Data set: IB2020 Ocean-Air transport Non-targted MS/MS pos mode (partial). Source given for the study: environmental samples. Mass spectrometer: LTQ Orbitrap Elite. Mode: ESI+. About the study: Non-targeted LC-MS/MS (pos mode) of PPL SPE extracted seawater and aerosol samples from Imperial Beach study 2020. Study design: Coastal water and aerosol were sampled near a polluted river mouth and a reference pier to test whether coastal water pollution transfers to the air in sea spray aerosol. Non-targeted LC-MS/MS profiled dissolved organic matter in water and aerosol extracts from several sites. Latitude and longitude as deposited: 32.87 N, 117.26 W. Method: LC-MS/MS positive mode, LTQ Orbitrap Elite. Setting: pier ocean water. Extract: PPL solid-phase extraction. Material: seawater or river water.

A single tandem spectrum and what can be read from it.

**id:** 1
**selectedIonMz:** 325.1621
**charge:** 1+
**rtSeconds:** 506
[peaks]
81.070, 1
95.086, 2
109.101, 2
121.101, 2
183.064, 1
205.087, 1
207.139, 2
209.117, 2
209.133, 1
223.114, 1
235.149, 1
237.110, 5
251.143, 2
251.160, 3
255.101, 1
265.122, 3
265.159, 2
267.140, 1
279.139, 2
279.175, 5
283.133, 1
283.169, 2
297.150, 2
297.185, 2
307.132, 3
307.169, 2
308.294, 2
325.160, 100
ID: Ion formula probably C15H26NaO6+. This spectrum alone may not be enough to confirm it.
